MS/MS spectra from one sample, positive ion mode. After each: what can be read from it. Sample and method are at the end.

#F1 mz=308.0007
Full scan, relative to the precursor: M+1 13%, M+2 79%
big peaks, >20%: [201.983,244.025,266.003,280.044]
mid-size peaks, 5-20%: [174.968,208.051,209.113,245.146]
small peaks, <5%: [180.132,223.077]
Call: Likely inorganic or metal-containing ion. This scan alone may not settle the call. (p = 0.78). It comes off at 3336 s. Collision energy 35.

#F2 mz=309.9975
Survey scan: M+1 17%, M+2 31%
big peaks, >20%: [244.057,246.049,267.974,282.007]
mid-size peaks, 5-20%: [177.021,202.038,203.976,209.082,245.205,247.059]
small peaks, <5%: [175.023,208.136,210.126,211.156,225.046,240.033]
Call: Likely inorganic or metal-containing ion. This scan alone may not settle the call. (p = 0.78). It comes off at 3336 s. Collision energy 35.

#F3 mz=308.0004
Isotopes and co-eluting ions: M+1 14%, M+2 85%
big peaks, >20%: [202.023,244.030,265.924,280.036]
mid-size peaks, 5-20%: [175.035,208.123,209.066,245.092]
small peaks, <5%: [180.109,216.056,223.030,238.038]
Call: Likely inorganic or metal-containing ion. This scan alone may not settle the call. (p = 0.78). It comes off at 3338 s. Collision energy 35.

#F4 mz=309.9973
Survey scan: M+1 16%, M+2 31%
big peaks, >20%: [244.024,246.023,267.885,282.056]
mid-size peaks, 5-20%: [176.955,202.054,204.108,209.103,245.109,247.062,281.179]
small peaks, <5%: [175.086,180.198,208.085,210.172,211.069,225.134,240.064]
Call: Likely inorganic or metal-containing ion. This scan alone may not settle the call. (p = 0.78). It comes off at 3338 s. Collision energy 35.

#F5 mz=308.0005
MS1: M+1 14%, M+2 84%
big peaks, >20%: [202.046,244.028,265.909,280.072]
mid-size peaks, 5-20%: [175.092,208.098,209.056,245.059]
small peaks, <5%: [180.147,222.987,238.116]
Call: Likely inorganic or metal-containing ion. This scan alone may not settle the call. (p = 0.78). It comes off at 3339 s. Collision energy 35.

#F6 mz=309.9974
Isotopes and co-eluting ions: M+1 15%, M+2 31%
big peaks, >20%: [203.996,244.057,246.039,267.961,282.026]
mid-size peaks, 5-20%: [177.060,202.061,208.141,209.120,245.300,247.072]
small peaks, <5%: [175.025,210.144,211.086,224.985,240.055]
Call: Likely inorganic or metal-containing ion. This scan alone may not settle the call. (p = 0.78). It comes off at 3340 s. Collision energy 35.

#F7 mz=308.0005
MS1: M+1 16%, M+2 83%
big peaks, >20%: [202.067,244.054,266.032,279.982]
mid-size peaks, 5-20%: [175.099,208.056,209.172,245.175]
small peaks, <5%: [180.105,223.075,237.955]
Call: Likely inorganic or metal-containing ion. This scan alone may not settle the call. (p = 0.78). It comes off at 3341 s. Collision energy 35.

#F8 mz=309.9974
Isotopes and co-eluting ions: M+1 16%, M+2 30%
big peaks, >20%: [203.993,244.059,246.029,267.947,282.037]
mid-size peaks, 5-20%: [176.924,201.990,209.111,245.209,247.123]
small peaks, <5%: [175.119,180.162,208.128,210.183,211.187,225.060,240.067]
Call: Likely inorganic or metal-containing ion. This scan alone may not settle the call. (p = 0.78). It comes off at 3341 s. Collision energy 35.

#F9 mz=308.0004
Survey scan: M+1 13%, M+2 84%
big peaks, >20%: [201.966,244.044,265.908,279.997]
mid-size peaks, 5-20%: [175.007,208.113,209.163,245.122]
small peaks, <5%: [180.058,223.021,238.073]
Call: Likely inorganic or metal-containing ion. This scan alone may not settle the call. (p = 0.78). It comes off at 3343 s. Collision energy 35.

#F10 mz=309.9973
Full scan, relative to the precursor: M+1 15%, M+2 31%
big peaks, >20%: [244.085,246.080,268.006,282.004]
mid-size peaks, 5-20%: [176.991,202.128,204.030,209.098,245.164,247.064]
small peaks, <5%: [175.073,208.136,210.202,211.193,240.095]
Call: Likely inorganic or metal-containing ion. This scan alone may not settle the call. (p = 0.78). It comes off at 3343 s. Collision energy 35.

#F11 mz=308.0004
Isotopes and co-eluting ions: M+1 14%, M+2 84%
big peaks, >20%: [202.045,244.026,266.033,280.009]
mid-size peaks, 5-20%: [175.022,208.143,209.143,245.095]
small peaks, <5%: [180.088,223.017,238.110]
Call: Likely inorganic or metal-containing ion. This scan alone may not settle the call. (p = 0.78). It comes off at 3344 s. Collision energy 35.

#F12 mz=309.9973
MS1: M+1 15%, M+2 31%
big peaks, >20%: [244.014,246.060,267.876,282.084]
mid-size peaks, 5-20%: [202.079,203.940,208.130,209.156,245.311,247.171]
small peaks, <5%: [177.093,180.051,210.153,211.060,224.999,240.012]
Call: Likely inorganic or metal-containing ion. This scan alone may not settle the call. (p = 0.78). It comes off at 3344 s. Collision energy 35.

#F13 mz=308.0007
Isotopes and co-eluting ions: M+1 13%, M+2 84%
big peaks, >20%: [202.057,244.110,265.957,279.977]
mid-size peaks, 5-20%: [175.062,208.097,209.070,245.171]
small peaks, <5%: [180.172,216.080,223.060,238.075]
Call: Likely inorganic or metal-containing ion. (p = 0.80). It comes off at 3346 s. Collision energy 35.

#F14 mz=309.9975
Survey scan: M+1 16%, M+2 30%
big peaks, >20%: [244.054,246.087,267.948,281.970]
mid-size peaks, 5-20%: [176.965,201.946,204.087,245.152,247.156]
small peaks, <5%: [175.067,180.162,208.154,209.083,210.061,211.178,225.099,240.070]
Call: Likely inorganic or metal-containing ion. This scan alone may not settle the call. (p = 0.78). It comes off at 3346 s. Collision energy 35.

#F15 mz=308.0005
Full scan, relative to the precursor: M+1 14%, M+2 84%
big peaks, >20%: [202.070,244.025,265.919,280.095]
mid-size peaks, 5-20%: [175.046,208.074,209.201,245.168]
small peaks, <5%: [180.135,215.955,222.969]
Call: Likely inorganic or metal-containing ion. This scan alone may not settle the call. (p = 0.78). It comes off at 3347 s. Collision energy 35.

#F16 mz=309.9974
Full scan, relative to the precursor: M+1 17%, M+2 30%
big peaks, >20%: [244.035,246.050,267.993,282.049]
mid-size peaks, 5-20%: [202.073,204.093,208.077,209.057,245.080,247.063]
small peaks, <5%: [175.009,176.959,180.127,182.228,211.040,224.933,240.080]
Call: Likely inorganic or metal-containing ion. This scan alone may not settle the call. (p = 0.78). It comes off at 3347 s. Collision energy 35.

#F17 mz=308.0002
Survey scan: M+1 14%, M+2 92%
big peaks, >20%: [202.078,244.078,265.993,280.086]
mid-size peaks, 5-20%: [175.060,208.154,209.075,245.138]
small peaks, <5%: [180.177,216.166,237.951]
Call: Likely inorganic or metal-containing ion. This scan alone may not settle the call. (p = 0.78). It comes off at 3349 s. Collision energy 35.

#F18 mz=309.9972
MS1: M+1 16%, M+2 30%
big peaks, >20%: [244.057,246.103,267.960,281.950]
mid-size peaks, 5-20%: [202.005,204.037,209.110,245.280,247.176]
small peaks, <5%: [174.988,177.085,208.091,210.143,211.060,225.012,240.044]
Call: Likely inorganic or metal-containing ion. This scan alone may not settle the call. (p = 0.78). It comes off at 3349 s. Collision energy 35.

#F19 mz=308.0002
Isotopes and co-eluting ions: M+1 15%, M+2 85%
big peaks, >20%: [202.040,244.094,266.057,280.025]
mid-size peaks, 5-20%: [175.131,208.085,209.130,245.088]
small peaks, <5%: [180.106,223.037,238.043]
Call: Likely inorganic or metal-containing ion. This scan alone may not settle the call. (p = 0.78). It comes off at 3350 s. Collision energy 35.

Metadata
Source given for the study: Brassica oleracea var. capitata
MS platform: LTQ-FT (Thermo Fisher Scientific)
Sample metadata: organism: Brassica oleracea var. capitata; cultivar: Teruyoshi; tissue: leaf
Project: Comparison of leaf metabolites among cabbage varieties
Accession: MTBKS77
